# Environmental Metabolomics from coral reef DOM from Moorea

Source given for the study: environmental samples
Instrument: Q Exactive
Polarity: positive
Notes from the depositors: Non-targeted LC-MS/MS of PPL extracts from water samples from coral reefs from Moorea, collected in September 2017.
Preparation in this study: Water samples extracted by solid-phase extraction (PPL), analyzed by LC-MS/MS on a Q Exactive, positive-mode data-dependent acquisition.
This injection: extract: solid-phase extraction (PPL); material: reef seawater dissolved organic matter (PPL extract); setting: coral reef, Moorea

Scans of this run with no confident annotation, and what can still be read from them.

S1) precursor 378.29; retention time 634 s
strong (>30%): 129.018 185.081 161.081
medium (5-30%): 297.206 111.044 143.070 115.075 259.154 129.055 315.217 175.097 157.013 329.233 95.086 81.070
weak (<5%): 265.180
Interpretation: Small ions: 161.081 C7H13O4+, 157.013 C6H5O5+, 143.070 C7H11O3+, 129.055 C6H9O3+, 129.018 C5H5O4+, 115.075 C6H11O2+, 111.044 C6H7O2+, 95.086 C7H11+, 81.070 C6H9+. Formula: undetermined. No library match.

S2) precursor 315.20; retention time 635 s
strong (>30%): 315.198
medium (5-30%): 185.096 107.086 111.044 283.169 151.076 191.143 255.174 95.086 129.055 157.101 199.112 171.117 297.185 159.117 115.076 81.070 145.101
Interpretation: Small ions: 129.055 C6H9O3+, 115.076 C6H11O2+, 111.044 C6H7O2+, 107.086 C8H11+, 95.086 C7H11+, 81.070 C6H9+. Formula: undetermined. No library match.

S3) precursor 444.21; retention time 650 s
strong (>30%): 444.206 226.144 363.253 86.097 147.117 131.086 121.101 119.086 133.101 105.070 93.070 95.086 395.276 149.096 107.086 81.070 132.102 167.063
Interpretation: Small ions: 149.096 C10H13O+, 147.117 C11H15+, 133.101 C10H13+, 132.102 C6H14NO2+, 131.086 C10H11+, 121.101 C9H13+, 119.086 C9H11+, 107.086 C8H11+, 105.070 C8H9+, 95.086 C7H11+, 93.070 C7H9+, 86.097 C5H12N+, 81.070 C6H9+. Formula: undetermined. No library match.

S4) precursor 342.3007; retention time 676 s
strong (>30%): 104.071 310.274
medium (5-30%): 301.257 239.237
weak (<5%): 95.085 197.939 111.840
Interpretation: Small ions: 104.071 C4H10NO2+. Formula: undetermined. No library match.
